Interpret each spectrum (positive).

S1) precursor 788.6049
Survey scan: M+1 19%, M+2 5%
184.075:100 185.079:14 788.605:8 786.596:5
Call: The ion is C44H85NO8P+. The selected precursor is its M+2 isotope peak. Confidence 0.98. Observed at 275 s. Energy setting: 20.

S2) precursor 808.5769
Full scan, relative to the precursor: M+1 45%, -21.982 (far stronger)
808.586:100[precursor] 625.517:40 146.984:35[C4H4O4P+] 749.493:35 626.508:12 603.535:9 750.506:9[C40H74NNaO8P+ (C4H10 lost)] 626.534:7 604.531:6 751.527:5[C41H77NaO8P+ (C3H7N lost)] 433.233:4 750.551:2 549.032:2 499.081:2 627.512:2
Call: Likely the lipid PC O-36:3;O (C44H84NO8P, [M+Na]+). This scan alone may not settle the call. Confidence 0.70. Observed at 273 s. Energy setting: 20.

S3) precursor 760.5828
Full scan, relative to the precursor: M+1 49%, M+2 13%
184.075:100[C12H10NO+] 760.583:21[precursor] 185.079:5
Call: Ion C42H83NO8P+, likely [M+H]+ of C42H82NO8P; structure open. Likely class: Glycerophospholipids. Confidence 0.81. Observed at 270 s. Energy setting: 20.

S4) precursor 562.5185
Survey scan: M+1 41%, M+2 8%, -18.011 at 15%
262.255:100[C18H32N+] 263.258:18 544.509:16[C36H66NO2+ (H2O lost)] 280.271:12 545.501:7 107.085:5[C8H11+]
Call: Ion C36H68NO3+, likely [M+H]+ of C36H67NO3; structure open. This scan alone may not settle the call. Confidence 0.85. Observed at 271 s. Energy setting: 20.

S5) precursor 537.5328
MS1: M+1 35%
282.280:100[C18H36NO+] 283.282:17 281.295:14[C18H37N2+] 299.312:13 299.295:10[C19H39O2+] 300.317:5 301.310:4[C19H41O2+]
Call: Tentatively N-[2-(hexadecanoylamino)ethyl]hexadecanamide, CCCCCCCCCCCCCCCC(=O)NCCNC(=O)CCCCCCCCCCCCCCC or a related isomer (C34H68N2O2, [M+H]+). Confidence 0.67. Observed at 290 s. Energy setting: 20.
Structure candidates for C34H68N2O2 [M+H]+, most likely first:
N-[2-(hexadecanoylamino)ethyl]hexadecanamide, CCCCCCCCCCCCCCCC(=O)NCCNC(=O)CCCCCCCCCCCCCCC: 67%
not listed: 33%

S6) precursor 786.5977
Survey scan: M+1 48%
184.075:100[C12H10NO+] 786.599:23[precursor] 185.078:5
Call: Ion formula probably C44H85NO8P+. Confidence 0.81. Observed at 274 s. Energy setting: 20.

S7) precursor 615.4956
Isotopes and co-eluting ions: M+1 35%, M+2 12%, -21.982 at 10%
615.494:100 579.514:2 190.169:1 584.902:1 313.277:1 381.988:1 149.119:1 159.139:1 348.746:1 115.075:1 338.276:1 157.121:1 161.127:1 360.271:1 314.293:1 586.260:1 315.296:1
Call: Ion formula probably C37H68NaO5+. This scan alone may not settle the call. Observed at 313 s. Energy setting: 20.

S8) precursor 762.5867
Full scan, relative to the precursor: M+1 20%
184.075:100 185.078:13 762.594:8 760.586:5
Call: Likely the lipid PC 34:1 (C42H82NO8P, [M+H]+). The selected precursor is its M+2 isotope peak. Confidence 0.78. Observed at 270 s. Energy setting: 20.

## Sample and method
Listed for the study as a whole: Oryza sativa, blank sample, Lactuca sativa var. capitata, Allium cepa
Acquired on: Waters Xevo G2 Q-Tof
Run details: organism: Fagopyrum esculentum; tissue: seed
Study: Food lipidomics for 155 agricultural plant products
